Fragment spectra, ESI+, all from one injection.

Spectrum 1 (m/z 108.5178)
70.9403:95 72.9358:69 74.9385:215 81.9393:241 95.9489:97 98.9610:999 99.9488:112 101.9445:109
Reads as inorganic or metal-containing ion. Retention time: 12.2 min.

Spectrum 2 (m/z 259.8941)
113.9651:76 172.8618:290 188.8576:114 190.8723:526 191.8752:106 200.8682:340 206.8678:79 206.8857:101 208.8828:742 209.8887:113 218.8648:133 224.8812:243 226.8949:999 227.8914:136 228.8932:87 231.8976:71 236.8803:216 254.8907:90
Reads as inorganic or metal-containing ion. Retention time: 12.2 min.

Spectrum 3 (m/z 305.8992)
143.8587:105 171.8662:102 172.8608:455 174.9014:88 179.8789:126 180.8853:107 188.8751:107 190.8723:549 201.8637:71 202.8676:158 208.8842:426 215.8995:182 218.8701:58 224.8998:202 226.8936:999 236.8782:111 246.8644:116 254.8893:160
Reads as inorganic or metal-containing ion. Retention time: 12.3 min.

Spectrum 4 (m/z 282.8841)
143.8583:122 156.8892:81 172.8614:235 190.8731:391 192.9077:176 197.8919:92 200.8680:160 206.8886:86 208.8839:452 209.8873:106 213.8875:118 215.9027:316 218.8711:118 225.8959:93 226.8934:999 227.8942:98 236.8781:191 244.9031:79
Reads as inorganic or metal-containing ion. This scan alone may not settle the call. Retention time: 12.4 min.

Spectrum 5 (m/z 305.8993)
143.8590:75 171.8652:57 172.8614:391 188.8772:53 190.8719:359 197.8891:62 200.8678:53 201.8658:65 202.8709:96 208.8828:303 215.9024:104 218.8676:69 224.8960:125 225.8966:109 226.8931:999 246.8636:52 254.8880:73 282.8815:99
Reads as inorganic or metal-containing ion. Retention time: 12.4 min.

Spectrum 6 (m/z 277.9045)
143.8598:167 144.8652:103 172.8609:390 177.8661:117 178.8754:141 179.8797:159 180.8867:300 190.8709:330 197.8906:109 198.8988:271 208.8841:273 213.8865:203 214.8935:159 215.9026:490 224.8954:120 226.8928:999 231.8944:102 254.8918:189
Reads as inorganic or metal-containing ion. Retention time: 12.4 min.

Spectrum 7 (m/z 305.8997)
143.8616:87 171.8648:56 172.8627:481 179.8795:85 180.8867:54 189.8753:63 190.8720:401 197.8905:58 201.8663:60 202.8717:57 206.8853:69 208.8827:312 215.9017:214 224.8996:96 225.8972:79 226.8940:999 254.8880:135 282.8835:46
Reads as inorganic or metal-containing ion. Retention time: 12.5 min.

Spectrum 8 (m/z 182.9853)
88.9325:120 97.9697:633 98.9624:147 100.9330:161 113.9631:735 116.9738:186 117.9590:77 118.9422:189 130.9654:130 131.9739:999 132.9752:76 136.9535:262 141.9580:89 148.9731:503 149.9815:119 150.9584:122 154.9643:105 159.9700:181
Reads as inorganic or metal-containing ion. Retention time: 12.5 min.

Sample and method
Organism or sample type: Mus musculus
MS platform: impact
Study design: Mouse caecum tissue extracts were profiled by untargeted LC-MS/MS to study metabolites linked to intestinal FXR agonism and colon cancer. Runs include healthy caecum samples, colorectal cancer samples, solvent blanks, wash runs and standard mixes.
This injection: health: healthy; extract: methanol-water (1:1); method: C18 RP-UHPLC, Bruker Maxis Impact, positive ESI; material: caecum tissue
Study: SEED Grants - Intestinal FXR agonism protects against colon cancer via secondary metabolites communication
